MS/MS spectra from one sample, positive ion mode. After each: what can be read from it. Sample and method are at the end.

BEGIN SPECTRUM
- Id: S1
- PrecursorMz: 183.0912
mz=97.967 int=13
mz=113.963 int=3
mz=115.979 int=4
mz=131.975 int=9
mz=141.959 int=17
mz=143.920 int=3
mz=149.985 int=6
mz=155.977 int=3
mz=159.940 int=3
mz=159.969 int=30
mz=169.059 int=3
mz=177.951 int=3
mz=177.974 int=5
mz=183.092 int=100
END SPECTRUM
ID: Likely inorganic or metal-containing ion. (p = 0.80). tR 161 s.

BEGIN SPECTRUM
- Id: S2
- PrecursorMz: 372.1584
mz=133.076 int=11 = C8H9N2+
mz=147.811 int=6
mz=148.051 int=40 = C6H11ClNO+
mz=176.082 int=57 = C9H10N3O+ (loss of C10H13ClN2)
mz=177.084 int=6
mz=188.097 int=6
mz=191.028 int=6
mz=196.092 int=6
mz=207.116 int=6 = C16H15+ (loss of C3H8ClN5O)
mz=227.106 int=6 = C10H16ClN4+ (loss of C9H7NO)
mz=250.099 int=7 = C14H17ClNO+ (loss of C5H6N4)
mz=313.107 int=9 = C16H16ClN5+•
mz=355.127 int=6
mz=372.158 int=100 = C19H23ClN5O+ (precursor)
END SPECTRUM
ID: Tentatively Trazodone, O=c1n(CCCN2CCN(c3cccc(Cl)c3)CC2)nc2ccccn12 (C19H22ClN5O, [M+H]+). Likely class: Diazinanes. (p = 0.61). tR 205 s.
Candidates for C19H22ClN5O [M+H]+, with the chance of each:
- Trazodone, O=c1n(CCCN2CCN(c3cccc(Cl)c3)CC2)nc2ccccn12 (0.61)
- O=c1n(CCCN2CCN(c3ccc(Cl)cc3)CC2)nc2ccccn12 (0.08)
- other (0.31)

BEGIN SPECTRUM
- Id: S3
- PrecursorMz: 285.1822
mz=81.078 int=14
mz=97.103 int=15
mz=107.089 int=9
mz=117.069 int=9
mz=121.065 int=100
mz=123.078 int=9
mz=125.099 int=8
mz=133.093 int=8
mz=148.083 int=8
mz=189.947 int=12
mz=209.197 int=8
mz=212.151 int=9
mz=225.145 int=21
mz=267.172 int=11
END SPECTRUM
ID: Mass differences fit H2O to 267.172. Low-mass fragments fit 117.069 C9H9+. tR 266 s.

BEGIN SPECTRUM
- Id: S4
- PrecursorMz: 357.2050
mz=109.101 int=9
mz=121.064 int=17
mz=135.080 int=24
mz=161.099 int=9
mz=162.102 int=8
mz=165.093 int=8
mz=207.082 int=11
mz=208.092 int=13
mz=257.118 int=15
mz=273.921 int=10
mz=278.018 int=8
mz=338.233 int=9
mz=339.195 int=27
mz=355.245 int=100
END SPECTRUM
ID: Mass differences fit H2O to 339.195. Low-mass fragments fit 162.102 C9H12N3+, 135.080 C9H11O+, 109.101 C8H13+. tR 288 s.

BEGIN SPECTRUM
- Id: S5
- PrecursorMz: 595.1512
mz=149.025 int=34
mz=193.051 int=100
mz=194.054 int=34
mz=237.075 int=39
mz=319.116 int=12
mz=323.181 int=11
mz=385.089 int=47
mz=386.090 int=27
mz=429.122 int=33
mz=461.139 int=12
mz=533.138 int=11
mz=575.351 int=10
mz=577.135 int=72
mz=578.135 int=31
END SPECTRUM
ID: Unassigned. tR 302 s.

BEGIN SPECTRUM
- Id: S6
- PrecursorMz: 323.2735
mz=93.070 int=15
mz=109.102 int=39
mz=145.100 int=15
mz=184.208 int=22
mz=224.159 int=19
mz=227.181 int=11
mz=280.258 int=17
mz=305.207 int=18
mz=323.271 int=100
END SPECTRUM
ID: Ion formula probably C24H35+. May be an in-source fragment. tR 484 s.

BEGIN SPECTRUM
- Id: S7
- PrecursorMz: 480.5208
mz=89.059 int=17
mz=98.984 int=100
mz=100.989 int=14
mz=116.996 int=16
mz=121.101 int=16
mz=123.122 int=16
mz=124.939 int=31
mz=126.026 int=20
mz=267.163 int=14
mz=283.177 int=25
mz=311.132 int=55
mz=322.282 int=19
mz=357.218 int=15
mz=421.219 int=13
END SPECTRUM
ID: Low-mass fragments fit 121.101 C9H13+, 89.059 C4H9O2+. Often a marker: 89.059 (polyethylene glycol unit); isomers are possible. tR 573 s.

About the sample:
Organism or sample type: Homo sapiens
Mass spectrometer: maXis impact HD
Run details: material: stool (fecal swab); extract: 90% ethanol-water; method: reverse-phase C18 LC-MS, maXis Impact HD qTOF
Project: American Gut Phase 1 - Metabolomics
Repository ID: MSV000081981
